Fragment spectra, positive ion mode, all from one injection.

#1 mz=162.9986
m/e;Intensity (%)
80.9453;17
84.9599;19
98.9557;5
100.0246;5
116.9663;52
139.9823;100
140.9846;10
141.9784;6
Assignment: Likely inorganic or metal-containing ion. Estimated probability 0.80. Retention time: 99 s.

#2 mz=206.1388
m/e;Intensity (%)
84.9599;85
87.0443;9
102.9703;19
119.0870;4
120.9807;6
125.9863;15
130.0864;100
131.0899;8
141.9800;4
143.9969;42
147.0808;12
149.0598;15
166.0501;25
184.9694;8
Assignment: Best ion formula, uncertain: C9H20NO4+. The call may need more than this one scan. Much of the strong signal is not assigned to this ion. Retention time: 96 s.

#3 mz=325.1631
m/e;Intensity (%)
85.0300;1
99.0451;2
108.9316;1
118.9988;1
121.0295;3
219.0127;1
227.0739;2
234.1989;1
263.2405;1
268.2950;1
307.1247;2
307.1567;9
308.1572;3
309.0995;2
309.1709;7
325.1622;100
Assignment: Best ion formula, uncertain: C15H26NaO6+. The call may need more than this one scan. Retention time: 98 s.

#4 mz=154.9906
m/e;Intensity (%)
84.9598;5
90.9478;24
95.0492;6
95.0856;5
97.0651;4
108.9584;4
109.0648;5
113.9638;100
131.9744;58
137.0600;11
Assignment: Probably not a sample metabolite as such: iron adduct ion, FeC4H7N2O+. Estimated probability 0.92. Retention time: 98 s.

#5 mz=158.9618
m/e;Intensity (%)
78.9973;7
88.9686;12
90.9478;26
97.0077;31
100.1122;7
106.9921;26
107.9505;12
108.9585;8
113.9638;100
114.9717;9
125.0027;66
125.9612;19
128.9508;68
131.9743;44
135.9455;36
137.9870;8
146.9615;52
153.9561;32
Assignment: Likely inorganic or metal-containing ion. Estimated probability 0.80. Retention time: 97 s.

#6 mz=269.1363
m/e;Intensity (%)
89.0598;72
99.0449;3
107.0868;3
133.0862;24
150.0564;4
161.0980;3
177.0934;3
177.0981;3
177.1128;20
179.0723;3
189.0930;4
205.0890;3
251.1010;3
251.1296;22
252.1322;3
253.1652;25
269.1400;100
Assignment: By mass alone: 133.0862 C6H13O3+, 89.0598 C4H9O2+. No confident formula. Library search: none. Retention time: 97 s.

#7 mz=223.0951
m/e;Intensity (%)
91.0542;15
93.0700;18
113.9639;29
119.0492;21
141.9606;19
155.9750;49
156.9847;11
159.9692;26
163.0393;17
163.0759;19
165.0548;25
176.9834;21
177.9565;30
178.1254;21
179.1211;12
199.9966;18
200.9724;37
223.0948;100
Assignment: Ion C10H16NaO4+, likely [M+Na]+ of C10H16O4; structure open. Much of the strong signal is not assigned to this ion. Retention time: 98 s.

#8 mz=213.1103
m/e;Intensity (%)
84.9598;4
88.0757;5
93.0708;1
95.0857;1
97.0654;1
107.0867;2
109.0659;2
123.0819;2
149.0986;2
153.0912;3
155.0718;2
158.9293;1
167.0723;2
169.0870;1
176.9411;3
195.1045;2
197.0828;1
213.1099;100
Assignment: By mass alone: 95.0857 C7H11+, 88.0757 C4H10NO+. No confident formula. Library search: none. Retention time: 96 s.

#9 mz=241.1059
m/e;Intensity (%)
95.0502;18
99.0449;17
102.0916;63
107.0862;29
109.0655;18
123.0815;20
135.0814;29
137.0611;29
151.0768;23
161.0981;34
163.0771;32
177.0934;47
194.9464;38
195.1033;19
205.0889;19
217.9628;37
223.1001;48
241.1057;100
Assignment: By mass alone: 109.0655 C7H9O+, 107.0862 C8H11+, 102.0916 C5H12NO+, 99.0449 C5H7O2+. No confident formula. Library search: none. Retention time: 100 s.

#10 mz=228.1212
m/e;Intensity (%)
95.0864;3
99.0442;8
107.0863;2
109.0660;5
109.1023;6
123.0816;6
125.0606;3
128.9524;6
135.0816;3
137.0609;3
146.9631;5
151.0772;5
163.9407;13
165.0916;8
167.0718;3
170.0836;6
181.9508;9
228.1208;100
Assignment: By mass alone: 99.0442 C5H7O2+. No confident formula. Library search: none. Retention time: 99 s.

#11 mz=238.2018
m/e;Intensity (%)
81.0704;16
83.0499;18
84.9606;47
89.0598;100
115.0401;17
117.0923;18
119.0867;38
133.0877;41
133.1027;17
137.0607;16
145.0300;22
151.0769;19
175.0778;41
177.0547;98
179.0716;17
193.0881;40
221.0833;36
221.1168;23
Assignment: Best ion formula, uncertain: C11H28NO4+. The call may need more than this one scan. Much of the strong signal is not assigned to this ion. Retention time: 100 s.

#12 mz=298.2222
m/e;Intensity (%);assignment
81.0709;7;C6H9+
84.9604;9;
89.0599;100;C4H9O2+
115.0395;14;C5H7O3+
133.0860;49;C6H13O3+
136.0634;9;
173.0980;8;
177.1148;32;
201.0917;7;
207.1034;9;
217.0885;9;
235.0983;6;
235.1360;7;
251.1279;12;
253.1652;39;C11H25O6+ loss of C2H7N
281.1058;12;
281.1392;18;
283.1804;30;
Assignment: Best ion formula, uncertain: C13H32NO6+. This scan alone may not settle the call. Estimated probability 0.73. Retention time: 98 s.

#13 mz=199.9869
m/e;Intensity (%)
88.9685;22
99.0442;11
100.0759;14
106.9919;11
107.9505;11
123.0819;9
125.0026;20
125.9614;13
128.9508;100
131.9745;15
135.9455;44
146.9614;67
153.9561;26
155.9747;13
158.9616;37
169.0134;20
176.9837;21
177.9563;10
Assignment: Likely inorganic or metal-containing ion. Estimated probability 0.80. Retention time: 100 s.

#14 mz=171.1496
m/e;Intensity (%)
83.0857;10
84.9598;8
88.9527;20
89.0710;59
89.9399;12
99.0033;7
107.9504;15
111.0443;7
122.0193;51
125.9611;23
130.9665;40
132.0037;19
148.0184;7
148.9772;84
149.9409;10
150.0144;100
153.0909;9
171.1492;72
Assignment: Best ion formula, uncertain: C9H19N2O+. The call may need more than this one scan. Much of the strong signal is not assigned to this ion. Retention time: 96 s.

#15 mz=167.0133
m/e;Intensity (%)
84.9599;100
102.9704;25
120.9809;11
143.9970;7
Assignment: Likely inorganic or metal-containing ion. Estimated probability 0.80. Retention time: 98 s.

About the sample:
Source: Zea mays with Bacillus subtilis
Acquired on: Q-Exactive
Preparation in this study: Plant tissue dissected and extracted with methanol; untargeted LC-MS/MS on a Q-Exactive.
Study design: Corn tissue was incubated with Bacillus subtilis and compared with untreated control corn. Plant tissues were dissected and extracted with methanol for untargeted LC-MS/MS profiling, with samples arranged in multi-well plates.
Treatment: Bacillus subtilis inoculation
Extract: methanol
Material: corn plant tissue
Title: Corn-Bacillus Interaction V
Repository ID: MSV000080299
